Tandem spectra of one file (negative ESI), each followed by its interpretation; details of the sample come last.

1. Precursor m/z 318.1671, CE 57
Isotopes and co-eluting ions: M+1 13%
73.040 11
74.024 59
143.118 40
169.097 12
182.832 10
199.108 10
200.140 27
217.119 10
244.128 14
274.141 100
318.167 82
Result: Ion formula C13H24N3O6-; adduct and structure open. RT 2.6 min.
Fragment ions: 73.040 = C2H5N2O- | 74.024 = C2H4NO2- | 143.118 = C7H15N2O- | 169.097 = C8H13N2O2- | 199.108 = C9H15N2O3- | 200.140 = C9H18N3O2- | 217.119 = C9H17N2O4- | 244.128 = C10H18N3O4- loss of C3H6O2 | 318.167 = precursor

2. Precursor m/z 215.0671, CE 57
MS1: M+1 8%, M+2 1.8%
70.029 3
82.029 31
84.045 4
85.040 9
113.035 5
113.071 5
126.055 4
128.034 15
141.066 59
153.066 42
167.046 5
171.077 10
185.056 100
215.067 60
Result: Likely O=C1CCC(C(=O)NC(CO)C(=O)O)N1 or a close isomer (C8H12N2O5, [M-H]-). Likely class: Carboxylic acids and derivatives. RT 2.6 min.
Ranked candidates for C8H12N2O5 [M-H]-: 72% O=C1CCC(C(=O)NC(CO)C(=O)O)N1 | 28% not listed
Fragment ions: 82.029 = C4H4NO- | 85.040 = C3H5N2O- | 113.035 = C4H5N2O2- | 113.071 = C5H9N2O- | 128.034 = C5H6NO3- loss of C3H5NO2 | 141.066 = C6H9N2O2- loss of C2H2O3 | 153.066 = C7H9N2O2- loss of CH2O3 | 167.046 = C7H7N2O3- loss of CH4O2 | 171.077 = C7H11N2O3- loss of CO2 | 185.056 = C7H9N2O4- loss of CH2O | 215.067 = precursor

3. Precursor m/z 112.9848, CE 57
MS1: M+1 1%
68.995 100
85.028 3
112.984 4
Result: Likely Trifluoroacetic acid, O=C(O)C(F)(F)F (C2HF3O2, [M-H]-). Likely class: Carboxylic acids and derivatives. RT 2.6 min.
Ranked candidates for C2HF3O2 [M-H]-: 82% Trifluoroacetic acid, O=C(O)C(F)(F)F | 18% not listed
Fragment ions: 68.995 = CF3- loss of CO2 | 112.984 = precursor

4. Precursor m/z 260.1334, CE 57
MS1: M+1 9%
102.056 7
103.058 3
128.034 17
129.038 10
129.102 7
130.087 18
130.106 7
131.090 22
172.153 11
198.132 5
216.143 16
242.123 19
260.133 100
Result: Ion formula C11H19N2O5-; adduct and structure open. The selected precursor is its M+1 isotope peak. RT 2.6 min.

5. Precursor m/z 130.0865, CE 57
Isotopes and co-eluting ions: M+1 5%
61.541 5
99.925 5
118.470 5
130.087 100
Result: Ion formula probably C6H12NO2-. This scan alone may not settle the call. RT 2.6 min.

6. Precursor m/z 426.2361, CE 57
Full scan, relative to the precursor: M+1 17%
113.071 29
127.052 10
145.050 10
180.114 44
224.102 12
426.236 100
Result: Formula: undetermined. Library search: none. RT 2.6 min.

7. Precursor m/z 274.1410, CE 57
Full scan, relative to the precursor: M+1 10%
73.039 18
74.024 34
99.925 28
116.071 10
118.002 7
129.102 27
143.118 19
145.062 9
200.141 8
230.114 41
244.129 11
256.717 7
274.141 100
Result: C11H20N3O5-; most likely C11H21N3O5 as [M-H]-. No structure assigned. Likely class: Carboxylic acids and derivatives. RT 2.6 min.
Fragment ions: 73.039 = C2H5N2O- | 74.024 = C2H4NO2- | 116.071 = C5H10NO2- | 129.102 = C6H13N2O- | 143.118 = C7H15N2O- | 145.062 = C5H9N2O3- | 244.129 = C10H18N3O4- loss of CH2O | 274.141 = precursor

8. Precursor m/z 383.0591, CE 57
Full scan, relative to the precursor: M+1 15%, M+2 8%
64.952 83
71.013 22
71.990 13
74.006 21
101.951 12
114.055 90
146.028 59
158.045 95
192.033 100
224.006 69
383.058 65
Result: Ion formula probably C12H19N2O8S2-. Likely class: Carboxylic acids and derivatives. RT 2.7 min.
Fragment ions: 64.952 = HS2- | 71.013 = C3H3O2- | 71.990 = C2H2NS- | 74.006 = C2H4NS- | 114.055 = C5H8NO2- | 146.028 = C5H8NO2S- | 158.045 = C6H8NO4- | 192.033 = C6H10NO4S- | 224.006 = C6H10NO4S2- | 383.058 = precursor

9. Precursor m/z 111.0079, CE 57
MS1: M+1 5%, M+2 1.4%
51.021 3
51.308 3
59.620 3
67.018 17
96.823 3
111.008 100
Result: C5H3O3-; most likely C5H4O3 as [M-H]-. No structure assigned. This scan alone may not settle the call. RT 2.7 min.
Ranked candidates for C5H4O3 [M-H]-: 8% Citraconic anhydride, CC1=CC(=O)OC1=O | 5% 2-Furoic acid, O=C(O)c1ccco1 | 4% 4-hydroxy-5-methylidenefuran-2-one, C=C1OC(=O)C=C1O | 3% 3-Furoic acid, O=C(O)c1ccoc1 | 80% not listed
Fragment ions: 67.018 = C4H3O- loss of CO2 | 111.008 = precursor

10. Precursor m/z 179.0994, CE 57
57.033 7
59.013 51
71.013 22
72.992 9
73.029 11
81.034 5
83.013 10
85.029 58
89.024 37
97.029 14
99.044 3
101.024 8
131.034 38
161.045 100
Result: Formula: undetermined. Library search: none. The spectrum may be mixed. RT 2.7 min.

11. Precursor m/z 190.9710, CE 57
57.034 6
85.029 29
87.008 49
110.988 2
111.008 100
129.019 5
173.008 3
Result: Formula: undetermined. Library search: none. The spectrum may be mixed. RT 2.7 min.

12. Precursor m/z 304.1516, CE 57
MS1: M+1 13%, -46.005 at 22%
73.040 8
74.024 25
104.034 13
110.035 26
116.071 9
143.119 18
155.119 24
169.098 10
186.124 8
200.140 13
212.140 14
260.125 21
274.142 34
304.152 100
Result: Ion formula probably C12H22N3O6-. RT 2.7 min.
Fragment ions: 73.040 = C2H5N2O- | 74.024 = C2H4NO2- | 104.034 = C3H6NO3- | 110.035 = C4H4N3O- | 116.071 = C5H10NO2- | 143.119 = C7H15N2O- | 155.119 = C8H15N2O- | 169.098 = C8H13N2O2- | 186.124 = C8H16N3O2- | 200.140 = C9H18N3O2- | 212.140 = C10H18N3O2- loss of C2H4O4 | 304.152 = precursor

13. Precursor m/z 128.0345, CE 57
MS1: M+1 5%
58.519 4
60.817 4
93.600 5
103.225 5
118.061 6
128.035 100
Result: Ion formula probably C5H6NO3-. This ion alone may not settle the call. RT 2.7 min.

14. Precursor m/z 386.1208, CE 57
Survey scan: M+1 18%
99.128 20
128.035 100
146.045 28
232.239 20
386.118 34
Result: Ion formula C15H20N3O9-; adduct and structure open. This scan alone may not settle the call. RT 2.7 min.
Fragment ions: 128.035 = C5H6NO3- | 146.045 = C5H8NO4- | 386.118 = precursor

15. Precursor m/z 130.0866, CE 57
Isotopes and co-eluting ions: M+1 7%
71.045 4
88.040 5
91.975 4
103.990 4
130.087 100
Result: Ion formula probably C6H12NO2-. RT 2.7 min.

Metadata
Acquired on: Thermo Q Exactive HF hybrid Orbitrap
Material: bacterial growth medium
Treatment: Lidocaine
Dose: 20 µM
Run type: medium control
Medium: Brain Heart Infusion
Sample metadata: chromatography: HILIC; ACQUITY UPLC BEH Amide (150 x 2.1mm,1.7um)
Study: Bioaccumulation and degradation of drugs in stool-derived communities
